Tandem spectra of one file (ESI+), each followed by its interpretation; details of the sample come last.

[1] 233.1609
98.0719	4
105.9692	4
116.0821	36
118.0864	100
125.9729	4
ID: Peaks explained: 118.0864 C5H12NO2+, 116.0821 C4H10N3O+, 98.0719 C4H8N3+. Likely formula C9H20N4O3 ([M+H]+, ion C9H21N4O3+). RT 1.4 min.

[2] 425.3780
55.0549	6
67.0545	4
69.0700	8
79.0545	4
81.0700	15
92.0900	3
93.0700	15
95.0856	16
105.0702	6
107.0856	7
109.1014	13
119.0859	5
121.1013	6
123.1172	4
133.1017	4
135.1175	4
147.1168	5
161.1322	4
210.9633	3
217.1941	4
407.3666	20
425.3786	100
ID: Peaks explained: 95.0856 C7H11+, 93.0700 C7H9+, 81.0700 C6H9+. Ion formula C30H49O+; adduct and structure open. RT 20.0 min.

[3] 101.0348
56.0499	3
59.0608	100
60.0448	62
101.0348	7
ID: Best ion formula, uncertain: C3H5N2O2+. Some main peaks are unassigned, so the spectrum may be mixed. RT 20.4 min.

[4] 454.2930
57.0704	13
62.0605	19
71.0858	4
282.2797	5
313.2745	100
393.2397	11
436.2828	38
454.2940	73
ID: Mass differences fit H2O to 436.2828, C2H8NO4P to 313.2745. Tentatively the lipid LPE 16:0 (C21H44NO7P, [M+H]+). RT 18.1 min.

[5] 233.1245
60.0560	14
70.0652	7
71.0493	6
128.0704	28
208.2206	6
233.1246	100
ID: Main product ions: 128.0704 C6H10NO2+, 71.0493 C4H7O+, 70.0652 C4H8N+. Likely formula C8H16N4O4 ([M+H]+, ion C8H17N4O4+). Likely class: Carboxylic acids and derivatives. RT 1.3 min.
Possible structures for C8H16N4O4 [M+H]+ (probability): NC(N)=NCCCC(N)C(=O)OC(=O)CO: 0.23; COC(=O)NC(CCCN=C(N)N)C(=O)O: 0.12; NC(N)=NCCCC(NC(=O)CO)C(=O)O: 0.12; not listed: 0.53

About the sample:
Species: Camellia sinensis
Acquired on: Thermo Q-Exactive Focus
Treatment: Jin-jian tea
Material: dark tea leaves
Time: 1 years storage
Factory: Sichuan Ya 'an Tea Factory Co. Ltd
Project: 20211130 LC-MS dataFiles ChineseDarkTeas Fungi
